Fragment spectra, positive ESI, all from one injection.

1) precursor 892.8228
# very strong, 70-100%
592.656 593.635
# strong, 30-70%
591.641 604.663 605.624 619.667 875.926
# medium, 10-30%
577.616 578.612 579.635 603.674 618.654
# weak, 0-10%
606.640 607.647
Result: Tentative composition C56H108NO6+. The selected precursor is its M+2 isotope peak. Retention 28.5 min.

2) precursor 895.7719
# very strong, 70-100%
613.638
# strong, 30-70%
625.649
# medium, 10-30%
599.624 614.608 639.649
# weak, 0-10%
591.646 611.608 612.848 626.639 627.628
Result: The ion is C56H104NaO6+. A better scan would help confirm this. Retention 28.5 min.

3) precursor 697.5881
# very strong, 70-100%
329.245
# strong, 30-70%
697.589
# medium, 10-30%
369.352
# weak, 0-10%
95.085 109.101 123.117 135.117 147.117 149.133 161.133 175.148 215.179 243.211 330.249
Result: Ion C47H78NaO2+, likely [M+Na]+ of C47H78O2; structure open. Class: Steroids and steroid derivatives. Estimated probability 0.95. Retention 28.7 min.
Peak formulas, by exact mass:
m/z 697.589 precursor
m/z 369.352 C27H45+
m/z 329.245 C20H34NaO2+
m/z 161.133 C12H17+
m/z 147.117 C11H15+

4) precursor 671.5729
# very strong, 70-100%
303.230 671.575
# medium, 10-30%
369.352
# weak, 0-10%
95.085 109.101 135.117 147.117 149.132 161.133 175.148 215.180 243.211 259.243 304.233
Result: A weak lead: CE 18:2, C45H76O2, [M+Na]+. Estimated probability 0.58. Retention 28.6 min.
Peak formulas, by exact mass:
m/z 671.575 precursor
m/z 369.352 C27H45+
m/z 303.230 C18H32NaO2+
m/z 161.133 C12H17+
m/z 149.132 C11H17+
m/z 147.117 C11H15+

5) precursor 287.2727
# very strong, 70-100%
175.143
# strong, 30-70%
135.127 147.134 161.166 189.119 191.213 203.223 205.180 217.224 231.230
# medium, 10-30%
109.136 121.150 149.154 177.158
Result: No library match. Formula: undetermined. Retention 28.6 min.

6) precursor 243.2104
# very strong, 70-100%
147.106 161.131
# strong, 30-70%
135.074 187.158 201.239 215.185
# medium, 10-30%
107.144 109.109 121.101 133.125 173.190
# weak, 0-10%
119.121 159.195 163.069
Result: The ion is C18H27+. A better scan would help confirm this. Some main peaks are unassigned, so the spectrum may be mixed. Retention 28.6 min.

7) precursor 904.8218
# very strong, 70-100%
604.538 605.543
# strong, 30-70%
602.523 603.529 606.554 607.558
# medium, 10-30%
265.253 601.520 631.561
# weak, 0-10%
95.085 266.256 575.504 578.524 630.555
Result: The ion is C57H108NO6+. The selected precursor is its M+2 isotope peak. Retention 28.4 min.

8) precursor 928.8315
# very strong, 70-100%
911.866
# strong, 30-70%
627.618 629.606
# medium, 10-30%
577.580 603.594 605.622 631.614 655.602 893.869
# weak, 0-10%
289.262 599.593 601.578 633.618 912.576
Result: The ion is C59H110NO6+. A better scan would help confirm this. Estimated probability 0.98. Retention 28.4 min.
Peak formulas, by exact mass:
m/z 655.602 C44H79O3+
m/z 629.606 C39H81O5+
m/z 605.622 C41H81O2+
m/z 601.578 C37H77O5+

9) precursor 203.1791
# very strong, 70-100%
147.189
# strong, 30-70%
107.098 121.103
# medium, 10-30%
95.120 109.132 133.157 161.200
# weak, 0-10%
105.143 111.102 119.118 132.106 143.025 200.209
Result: Tentative composition C15H23+. A better scan would help confirm this. Some main peaks are unassigned, so the spectrum may be mixed. Retention 28.7 min.

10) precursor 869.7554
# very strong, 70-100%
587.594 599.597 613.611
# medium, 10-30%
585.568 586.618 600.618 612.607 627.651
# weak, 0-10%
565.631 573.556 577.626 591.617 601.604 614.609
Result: Ion C54H102NaO6+, likely [M+Na]+ of C54H102O6; structure open. A better scan would help confirm this. Estimated probability 0.88. Retention 28.5 min.
Peak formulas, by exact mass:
m/z 613.611 C39H81O4+
m/z 599.597 C38H79O4+
m/z 577.626 C40H81O+
m/z 573.556 C37H74NaO2+

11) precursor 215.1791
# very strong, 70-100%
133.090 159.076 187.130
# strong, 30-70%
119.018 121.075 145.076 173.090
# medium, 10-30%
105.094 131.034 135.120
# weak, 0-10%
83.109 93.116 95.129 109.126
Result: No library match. Formula: undetermined. Retention 28.7 min.

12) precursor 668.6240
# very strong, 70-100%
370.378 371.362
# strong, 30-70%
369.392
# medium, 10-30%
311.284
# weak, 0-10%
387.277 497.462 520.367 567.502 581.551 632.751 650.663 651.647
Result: Tentative composition C45H80NO2+. The selected precursor is its M+2 isotope peak. Retention 28.6 min.

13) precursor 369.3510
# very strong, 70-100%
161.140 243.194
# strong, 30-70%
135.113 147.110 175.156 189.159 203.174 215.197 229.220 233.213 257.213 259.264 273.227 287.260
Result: Tentative composition C27H45+. A better scan would help confirm this. Some main peaks are unassigned, so the spectrum may be mixed. Retention 28.6 min.

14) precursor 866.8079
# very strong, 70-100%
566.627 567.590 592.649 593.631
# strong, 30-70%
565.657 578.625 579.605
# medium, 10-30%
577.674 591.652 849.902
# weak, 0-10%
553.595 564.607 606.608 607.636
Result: Tentative composition C54H106NO6+. The selected precursor is its M+2 isotope peak. Retention 28.4 min.

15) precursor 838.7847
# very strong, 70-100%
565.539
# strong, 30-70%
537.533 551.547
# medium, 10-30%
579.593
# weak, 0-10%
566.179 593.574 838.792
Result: The ion is C52H104NO6+. A better scan would help confirm this. Retention 28.5 min.

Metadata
Sample origin: Homo sapiens
Instrument: LTQ Velos ETD
Clinical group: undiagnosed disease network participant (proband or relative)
Material: blood plasma
Method: LC-MS/MS lipidomics positive mode
Data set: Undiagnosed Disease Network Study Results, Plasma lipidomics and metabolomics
